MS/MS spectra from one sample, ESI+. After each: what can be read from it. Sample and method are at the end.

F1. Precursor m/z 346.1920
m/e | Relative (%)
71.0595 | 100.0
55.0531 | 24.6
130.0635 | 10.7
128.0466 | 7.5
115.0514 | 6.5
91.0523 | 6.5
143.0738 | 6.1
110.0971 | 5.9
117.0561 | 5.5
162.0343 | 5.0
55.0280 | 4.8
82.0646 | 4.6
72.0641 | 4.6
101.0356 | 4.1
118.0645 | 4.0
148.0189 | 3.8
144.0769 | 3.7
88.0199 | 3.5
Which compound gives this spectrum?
By mass alone: 110.0971 C7H12N+, 71.0595 C3H7N2+, 55.0531 C4H7+. Formula: undetermined. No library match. RT 1.4 min.

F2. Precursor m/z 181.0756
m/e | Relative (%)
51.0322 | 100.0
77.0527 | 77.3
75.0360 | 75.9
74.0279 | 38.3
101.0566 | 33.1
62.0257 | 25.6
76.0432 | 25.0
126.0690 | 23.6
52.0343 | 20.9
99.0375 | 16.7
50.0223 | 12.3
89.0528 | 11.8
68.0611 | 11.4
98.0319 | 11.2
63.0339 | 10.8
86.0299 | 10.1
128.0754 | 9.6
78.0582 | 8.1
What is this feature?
Ion formula C12H9N2+; adduct and structure open. A better scan would help confirm this. Much of the strong signal is not assigned to this ion. RT 1.1 min.

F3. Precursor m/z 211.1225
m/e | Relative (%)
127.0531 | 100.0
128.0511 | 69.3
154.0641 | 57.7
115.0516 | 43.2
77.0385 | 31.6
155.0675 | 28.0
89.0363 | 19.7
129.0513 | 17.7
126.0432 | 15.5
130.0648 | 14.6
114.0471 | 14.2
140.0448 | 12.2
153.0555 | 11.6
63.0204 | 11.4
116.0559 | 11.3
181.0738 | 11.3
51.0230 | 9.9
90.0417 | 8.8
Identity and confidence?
Ion C14H15N2+, likely [M+H]+ of C14H14N2; structure open. A better scan would help confirm this. RT 1.4 min.
Peak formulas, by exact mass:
  m/z 181.0738 C12H9N2+ loss of C2H6
  m/z 154.0641 C11H8N+ loss of C3H7N
  m/z 130.0648 C9H8N+ loss of C5H7N
  m/z 127.0531 C10H7+ loss of C4H8N2
  m/z 77.0385 C6H5+
  m/z 51.0230 C4H3+

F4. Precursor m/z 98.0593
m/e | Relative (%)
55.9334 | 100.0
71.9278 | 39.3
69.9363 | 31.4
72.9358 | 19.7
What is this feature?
Likely inorganic or metal-containing ion. RT 1.1 min.

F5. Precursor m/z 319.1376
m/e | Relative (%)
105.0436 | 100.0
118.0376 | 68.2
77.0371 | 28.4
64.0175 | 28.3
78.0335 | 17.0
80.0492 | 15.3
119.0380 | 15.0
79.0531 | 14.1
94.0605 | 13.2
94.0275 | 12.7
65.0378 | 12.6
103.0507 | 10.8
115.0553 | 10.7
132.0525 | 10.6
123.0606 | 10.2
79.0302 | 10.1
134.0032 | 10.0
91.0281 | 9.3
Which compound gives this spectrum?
Formula: undetermined. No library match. RT 1.6 min.

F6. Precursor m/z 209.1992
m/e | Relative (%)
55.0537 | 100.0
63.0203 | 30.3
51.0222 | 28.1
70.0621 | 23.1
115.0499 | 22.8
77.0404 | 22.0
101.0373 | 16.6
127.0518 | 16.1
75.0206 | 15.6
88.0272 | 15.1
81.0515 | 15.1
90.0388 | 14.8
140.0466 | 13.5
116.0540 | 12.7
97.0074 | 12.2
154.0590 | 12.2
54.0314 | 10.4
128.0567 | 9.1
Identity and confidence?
Tentative composition C13H25N2+. A better scan would help confirm this. Much of the strong signal is not assigned to this ion. RT 1.6 min.

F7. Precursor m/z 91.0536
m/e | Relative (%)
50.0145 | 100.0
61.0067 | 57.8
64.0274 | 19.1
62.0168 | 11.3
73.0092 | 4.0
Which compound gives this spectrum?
Tentative composition C7H7+. RT 1.5 min.

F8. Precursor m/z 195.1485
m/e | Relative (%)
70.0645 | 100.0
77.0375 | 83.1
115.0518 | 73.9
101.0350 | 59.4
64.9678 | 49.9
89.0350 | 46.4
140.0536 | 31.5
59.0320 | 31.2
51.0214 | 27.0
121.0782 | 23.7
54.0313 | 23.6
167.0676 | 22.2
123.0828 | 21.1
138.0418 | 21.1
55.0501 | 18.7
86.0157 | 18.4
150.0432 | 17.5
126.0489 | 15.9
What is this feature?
Tentative composition C11H19N2O+. Much of the strong signal is not assigned to this ion. RT 1.6 min.

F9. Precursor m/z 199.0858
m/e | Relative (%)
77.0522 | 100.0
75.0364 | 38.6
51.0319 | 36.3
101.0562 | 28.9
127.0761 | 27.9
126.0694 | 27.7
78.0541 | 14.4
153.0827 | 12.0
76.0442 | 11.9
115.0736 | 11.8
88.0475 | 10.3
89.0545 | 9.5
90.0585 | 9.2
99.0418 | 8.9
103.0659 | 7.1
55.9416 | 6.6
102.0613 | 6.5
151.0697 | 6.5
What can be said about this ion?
Ion formula C12H11N2O+; adduct and structure open. A better scan would help confirm this. Much of the strong signal is not assigned to this ion. RT 1.1 min.

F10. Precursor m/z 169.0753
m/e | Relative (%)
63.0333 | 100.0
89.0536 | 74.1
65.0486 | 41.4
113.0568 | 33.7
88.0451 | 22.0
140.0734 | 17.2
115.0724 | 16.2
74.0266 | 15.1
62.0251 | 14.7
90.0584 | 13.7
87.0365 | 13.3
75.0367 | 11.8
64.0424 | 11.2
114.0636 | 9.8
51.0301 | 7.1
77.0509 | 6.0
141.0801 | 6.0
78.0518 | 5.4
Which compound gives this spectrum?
Ion formula C11H9N2+; adduct and structure open. A better scan would help confirm this. Much of the strong signal is not assigned to this ion. RT 1.1 min.

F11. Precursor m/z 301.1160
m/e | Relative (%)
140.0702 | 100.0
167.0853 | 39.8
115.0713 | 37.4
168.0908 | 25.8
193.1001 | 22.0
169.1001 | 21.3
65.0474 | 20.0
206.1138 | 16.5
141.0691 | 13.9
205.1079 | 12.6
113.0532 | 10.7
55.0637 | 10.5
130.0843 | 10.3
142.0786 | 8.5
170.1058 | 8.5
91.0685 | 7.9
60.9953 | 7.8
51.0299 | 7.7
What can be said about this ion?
Ion formula C16H17N2O4+; adduct and structure open. A better scan would help confirm this. RT 1.1 min.
Peak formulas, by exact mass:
  m/z 193.1001 C15H13+
  m/z 169.1001 C13H13+
  m/z 167.0853 C13H11+
  m/z 141.0691 C11H9+
  m/z 140.0702 C7H10NO2+
  m/z 130.0843 C6H12NO2+

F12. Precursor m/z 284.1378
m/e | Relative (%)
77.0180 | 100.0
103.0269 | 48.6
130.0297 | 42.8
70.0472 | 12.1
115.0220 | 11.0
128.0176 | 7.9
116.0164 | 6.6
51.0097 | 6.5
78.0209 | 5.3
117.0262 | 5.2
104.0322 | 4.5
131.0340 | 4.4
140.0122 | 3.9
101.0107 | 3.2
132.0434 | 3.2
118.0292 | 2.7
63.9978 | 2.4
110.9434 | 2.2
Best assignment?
Ion formula C16H18N3O2+; adduct and structure open. A better scan would help confirm this. Much of the strong signal is not assigned to this ion. RT 1.4 min.

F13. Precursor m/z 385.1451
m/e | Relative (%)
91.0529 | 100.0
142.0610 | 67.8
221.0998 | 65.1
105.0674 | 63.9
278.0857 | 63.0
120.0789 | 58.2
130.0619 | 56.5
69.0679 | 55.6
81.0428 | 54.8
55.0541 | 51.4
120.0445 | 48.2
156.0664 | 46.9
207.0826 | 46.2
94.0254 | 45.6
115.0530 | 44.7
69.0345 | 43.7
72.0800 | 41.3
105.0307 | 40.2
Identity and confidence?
By mass alone: 72.0800 C4H10N+, 69.0345 C4H5O+, 55.0541 C4H7+. Formula: undetermined. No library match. RT 1.6 min.

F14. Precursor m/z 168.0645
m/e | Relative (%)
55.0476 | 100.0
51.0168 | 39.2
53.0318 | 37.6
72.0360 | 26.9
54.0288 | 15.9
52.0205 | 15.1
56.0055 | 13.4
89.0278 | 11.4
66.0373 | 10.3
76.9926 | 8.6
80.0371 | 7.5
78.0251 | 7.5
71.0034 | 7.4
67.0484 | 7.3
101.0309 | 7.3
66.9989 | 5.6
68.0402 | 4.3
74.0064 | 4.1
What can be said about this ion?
Tentative composition C8H10NO3+. Much of the strong signal is not assigned to this ion. RT 1.6 min.

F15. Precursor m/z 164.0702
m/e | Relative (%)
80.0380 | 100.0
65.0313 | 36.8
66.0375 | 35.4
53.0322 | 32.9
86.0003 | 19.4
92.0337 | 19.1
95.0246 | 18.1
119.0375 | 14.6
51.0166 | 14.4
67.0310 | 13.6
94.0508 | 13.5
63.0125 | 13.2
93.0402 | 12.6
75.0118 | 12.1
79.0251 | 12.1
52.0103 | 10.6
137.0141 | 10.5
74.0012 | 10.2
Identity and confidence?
Tentative composition C9H10NO2+. A better scan would help confirm this. Much of the strong signal is not assigned to this ion. RT 1.2 min.

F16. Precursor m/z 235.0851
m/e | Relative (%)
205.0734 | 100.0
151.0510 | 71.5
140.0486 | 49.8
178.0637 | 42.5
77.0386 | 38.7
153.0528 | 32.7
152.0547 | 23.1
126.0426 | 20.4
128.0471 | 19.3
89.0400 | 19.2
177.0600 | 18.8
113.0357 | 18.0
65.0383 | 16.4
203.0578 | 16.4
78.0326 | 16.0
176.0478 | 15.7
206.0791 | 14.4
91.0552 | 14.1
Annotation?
Ion C15H11N2O+, likely [M+H]+ of C15H10N2O; structure open. RT 1.5 min.
Peak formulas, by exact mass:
  m/z 205.0734 C14H9N2+ loss of CH2O
  m/z 178.0637 C13H8N+ loss of C2H3NO
  m/z 140.0486 C10H6N+ loss of C5H5NO
  m/z 91.0552 C7H7+
  m/z 78.0326 C5H4N+
  m/z 77.0386 C6H5+
  m/z 65.0383 C5H5+

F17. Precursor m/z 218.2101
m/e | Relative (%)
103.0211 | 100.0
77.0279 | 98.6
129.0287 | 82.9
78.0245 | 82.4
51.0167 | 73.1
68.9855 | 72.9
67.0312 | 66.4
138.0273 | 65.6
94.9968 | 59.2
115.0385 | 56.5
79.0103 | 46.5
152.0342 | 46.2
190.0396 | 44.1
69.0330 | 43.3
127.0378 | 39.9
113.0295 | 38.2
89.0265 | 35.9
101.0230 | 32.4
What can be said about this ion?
Tentative composition C12H28NO2+. A better scan would help confirm this. Much of the strong signal is not assigned to this ion. RT 1.4 min.

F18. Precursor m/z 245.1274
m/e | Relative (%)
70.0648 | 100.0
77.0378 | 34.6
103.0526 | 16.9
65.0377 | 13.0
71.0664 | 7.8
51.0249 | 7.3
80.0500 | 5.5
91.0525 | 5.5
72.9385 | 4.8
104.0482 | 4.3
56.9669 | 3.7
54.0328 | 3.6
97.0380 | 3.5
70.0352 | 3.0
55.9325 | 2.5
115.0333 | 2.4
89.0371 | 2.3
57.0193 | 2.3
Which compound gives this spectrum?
[M+H]+ of C14H16N2O2; a weak lead is cyclo(L-Phe-D-Pro), O=C1NC(Cc2ccccc2)C(=O)N2CCCC12 or something close to it. RT 1.3 min.
Peak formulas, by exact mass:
  m/z 104.0482 C7H6N+
  m/z 103.0526 C8H7+
  m/z 91.0525 C7H7+
  m/z 80.0500 C5H6N+
  m/z 77.0378 C6H5+
  m/z 70.0648 C4H8N+
  m/z 65.0377 C5H5+
Ranked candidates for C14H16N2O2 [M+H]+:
  cyclo(L-Phe-D-Pro), O=C1NC(Cc2ccccc2)C(=O)N2CCCC12 0.69
  not listed 0.31

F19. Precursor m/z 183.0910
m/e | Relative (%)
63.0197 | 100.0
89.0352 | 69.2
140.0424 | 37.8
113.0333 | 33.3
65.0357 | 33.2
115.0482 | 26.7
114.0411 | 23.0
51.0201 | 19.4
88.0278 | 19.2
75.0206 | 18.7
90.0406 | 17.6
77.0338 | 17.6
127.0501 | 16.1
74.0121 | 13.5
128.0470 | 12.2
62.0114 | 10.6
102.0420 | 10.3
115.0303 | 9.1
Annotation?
Ion formula C12H11N2+; adduct and structure open. A better scan would help confirm this. Much of the strong signal is not assigned to this ion. RT 1.2 min.

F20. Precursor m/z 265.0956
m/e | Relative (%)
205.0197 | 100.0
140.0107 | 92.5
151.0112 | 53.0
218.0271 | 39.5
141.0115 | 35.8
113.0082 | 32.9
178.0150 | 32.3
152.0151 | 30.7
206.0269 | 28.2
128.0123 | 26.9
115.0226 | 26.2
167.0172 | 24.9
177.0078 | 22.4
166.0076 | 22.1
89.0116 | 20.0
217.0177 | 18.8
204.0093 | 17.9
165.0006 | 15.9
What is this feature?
Tentative composition C16H13N2O2+. A better scan would help confirm this. Much of the strong signal is not assigned to this ion. RT 1.3 min.

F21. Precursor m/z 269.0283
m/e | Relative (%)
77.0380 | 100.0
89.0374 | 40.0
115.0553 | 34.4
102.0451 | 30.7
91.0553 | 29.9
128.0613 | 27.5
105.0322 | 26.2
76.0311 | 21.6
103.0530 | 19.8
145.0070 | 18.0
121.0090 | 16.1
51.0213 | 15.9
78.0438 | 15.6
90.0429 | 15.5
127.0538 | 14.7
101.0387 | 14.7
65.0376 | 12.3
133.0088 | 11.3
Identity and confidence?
By mass alone: 101.0387 C8H5+. Formula: undetermined. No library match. RT 1.6 min.

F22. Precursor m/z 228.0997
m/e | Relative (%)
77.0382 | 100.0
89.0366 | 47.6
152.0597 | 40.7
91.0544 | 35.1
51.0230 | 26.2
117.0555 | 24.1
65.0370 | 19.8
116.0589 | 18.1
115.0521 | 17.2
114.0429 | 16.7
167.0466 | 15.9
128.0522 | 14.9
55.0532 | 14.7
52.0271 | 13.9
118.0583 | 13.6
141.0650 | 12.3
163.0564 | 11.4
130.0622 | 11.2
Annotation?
By mass alone: 91.0544 C7H7+, 55.0532 C4H7+, 51.0230 C4H3+. Formula: undetermined. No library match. RT 1.6 min.

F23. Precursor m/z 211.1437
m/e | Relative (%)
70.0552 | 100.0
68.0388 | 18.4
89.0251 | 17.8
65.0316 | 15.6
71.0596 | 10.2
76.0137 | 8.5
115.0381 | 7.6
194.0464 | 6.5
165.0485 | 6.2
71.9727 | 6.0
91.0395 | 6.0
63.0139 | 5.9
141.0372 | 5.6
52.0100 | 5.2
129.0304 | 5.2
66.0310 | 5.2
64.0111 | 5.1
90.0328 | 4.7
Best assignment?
Tentative composition C11H19N2O2+. A better scan would help confirm this. Much of the strong signal is not assigned to this ion. RT 1.2 min.

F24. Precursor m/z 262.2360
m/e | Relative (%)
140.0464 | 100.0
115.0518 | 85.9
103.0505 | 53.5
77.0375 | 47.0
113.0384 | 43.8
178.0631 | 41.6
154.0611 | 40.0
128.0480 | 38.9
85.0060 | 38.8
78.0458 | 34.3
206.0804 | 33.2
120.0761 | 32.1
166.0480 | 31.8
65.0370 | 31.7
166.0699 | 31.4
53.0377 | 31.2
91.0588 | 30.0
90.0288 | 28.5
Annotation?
Tentative composition C14H32NO3+. A better scan would help confirm this. Much of the strong signal is not assigned to this ion. RT 1.5 min.

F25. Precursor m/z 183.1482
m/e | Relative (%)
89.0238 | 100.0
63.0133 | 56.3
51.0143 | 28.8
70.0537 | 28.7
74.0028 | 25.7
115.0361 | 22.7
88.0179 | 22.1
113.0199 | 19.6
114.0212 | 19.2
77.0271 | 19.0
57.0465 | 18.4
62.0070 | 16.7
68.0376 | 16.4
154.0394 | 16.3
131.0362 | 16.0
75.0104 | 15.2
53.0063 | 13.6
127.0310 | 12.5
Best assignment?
Tentative composition C10H19N2O+. A better scan would help confirm this. Much of the strong signal is not assigned to this ion. RT 1.2 min.

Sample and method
Organism: Antarctic bacteria
Instrument: Agilent QTOF
Study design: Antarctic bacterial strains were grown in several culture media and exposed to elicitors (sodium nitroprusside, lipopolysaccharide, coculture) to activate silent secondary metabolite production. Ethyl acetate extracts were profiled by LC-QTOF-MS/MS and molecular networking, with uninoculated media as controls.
Sample metadata: medium: M2
Data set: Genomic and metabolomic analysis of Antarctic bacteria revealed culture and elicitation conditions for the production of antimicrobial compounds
Keywords: Metabolome, Antarctic, Bacteria
